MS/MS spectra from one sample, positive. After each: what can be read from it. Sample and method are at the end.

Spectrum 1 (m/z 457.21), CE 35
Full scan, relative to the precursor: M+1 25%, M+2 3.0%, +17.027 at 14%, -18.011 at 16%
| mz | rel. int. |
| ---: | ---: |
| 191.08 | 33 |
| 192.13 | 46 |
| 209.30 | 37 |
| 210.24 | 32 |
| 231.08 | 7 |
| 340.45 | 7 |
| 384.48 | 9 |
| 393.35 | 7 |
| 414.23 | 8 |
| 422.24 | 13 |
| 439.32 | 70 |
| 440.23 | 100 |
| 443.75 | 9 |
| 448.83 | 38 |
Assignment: Best ion formula, uncertain: C22H33O10+. This spectrum alone may not be enough to confirm it. Observed at 1529 s.

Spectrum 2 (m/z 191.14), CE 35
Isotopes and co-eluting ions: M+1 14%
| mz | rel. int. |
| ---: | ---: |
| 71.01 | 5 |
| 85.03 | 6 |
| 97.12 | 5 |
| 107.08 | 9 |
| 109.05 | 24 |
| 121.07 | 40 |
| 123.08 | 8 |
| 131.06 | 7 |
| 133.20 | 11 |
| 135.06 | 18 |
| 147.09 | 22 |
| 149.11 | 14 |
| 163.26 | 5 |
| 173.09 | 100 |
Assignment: Best ion formula, uncertain: C13H19O+. This spectrum alone may not be enough to confirm it. Observed at 1530 s.

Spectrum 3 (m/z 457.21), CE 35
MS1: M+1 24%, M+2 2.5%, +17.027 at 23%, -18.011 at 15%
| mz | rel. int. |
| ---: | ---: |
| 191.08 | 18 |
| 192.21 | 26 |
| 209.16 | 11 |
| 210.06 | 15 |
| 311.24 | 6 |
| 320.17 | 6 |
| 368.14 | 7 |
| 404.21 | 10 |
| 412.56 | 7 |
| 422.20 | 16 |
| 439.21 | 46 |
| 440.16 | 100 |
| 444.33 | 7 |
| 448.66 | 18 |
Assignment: Best ion formula, uncertain: C22H33O10+. This spectrum alone may not be enough to confirm it. Observed at 1530 s.

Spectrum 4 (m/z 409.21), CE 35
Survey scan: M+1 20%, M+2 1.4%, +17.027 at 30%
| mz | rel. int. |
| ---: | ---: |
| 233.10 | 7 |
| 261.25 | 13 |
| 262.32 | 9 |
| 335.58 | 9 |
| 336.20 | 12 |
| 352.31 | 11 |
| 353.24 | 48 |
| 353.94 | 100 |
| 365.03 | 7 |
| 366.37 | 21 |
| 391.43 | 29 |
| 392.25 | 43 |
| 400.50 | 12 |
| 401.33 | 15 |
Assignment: Best ion formula, uncertain: C19H29N4O6+. This spectrum alone may not be enough to confirm it. Observed at 1543 s.

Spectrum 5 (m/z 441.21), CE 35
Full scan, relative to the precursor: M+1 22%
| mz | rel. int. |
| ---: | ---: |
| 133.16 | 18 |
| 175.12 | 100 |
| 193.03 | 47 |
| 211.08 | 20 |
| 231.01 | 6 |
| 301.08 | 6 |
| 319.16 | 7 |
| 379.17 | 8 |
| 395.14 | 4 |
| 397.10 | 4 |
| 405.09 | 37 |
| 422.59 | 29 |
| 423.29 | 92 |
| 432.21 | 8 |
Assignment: Best ion formula, uncertain: C20H34NaO9+. This spectrum alone may not be enough to confirm it. Observed at 1553 s.

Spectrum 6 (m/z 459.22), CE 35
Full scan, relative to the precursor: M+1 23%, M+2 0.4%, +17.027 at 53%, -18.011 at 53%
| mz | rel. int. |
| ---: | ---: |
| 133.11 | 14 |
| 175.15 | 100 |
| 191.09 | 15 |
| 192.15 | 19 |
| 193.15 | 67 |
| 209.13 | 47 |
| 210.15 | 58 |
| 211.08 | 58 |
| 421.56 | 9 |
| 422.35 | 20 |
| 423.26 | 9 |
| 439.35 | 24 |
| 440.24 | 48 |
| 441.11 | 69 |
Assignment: Best ion formula, uncertain: C22H35O10+. This spectrum alone may not be enough to confirm it. Observed at 1557 s.

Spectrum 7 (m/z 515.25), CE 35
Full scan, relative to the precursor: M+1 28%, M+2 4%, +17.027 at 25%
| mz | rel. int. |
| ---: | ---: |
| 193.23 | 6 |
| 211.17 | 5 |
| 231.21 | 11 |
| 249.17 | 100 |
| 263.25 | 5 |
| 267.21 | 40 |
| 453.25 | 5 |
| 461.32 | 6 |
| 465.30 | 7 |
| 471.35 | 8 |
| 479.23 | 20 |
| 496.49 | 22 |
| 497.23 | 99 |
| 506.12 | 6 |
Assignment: Best ion formula, uncertain: C25H39O11+. This spectrum alone may not be enough to confirm it. Observed at 1573 s.

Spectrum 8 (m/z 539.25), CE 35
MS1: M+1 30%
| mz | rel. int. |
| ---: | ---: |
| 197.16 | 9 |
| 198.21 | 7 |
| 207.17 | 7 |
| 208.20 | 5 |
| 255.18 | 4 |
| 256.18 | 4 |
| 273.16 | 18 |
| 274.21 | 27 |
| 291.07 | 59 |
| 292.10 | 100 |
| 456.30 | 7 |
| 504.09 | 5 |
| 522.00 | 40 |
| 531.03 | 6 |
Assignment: Best ion formula, uncertain: C27H39O11+. This spectrum alone may not be enough to confirm it. Observed at 1587 s.

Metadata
Listed for the study as a whole: Physcomitrium patens, blank sample
MS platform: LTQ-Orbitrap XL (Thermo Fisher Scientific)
This injection: strain: Gransden; treatment: 15N treatment; organism: Physcomitrium patens
Title: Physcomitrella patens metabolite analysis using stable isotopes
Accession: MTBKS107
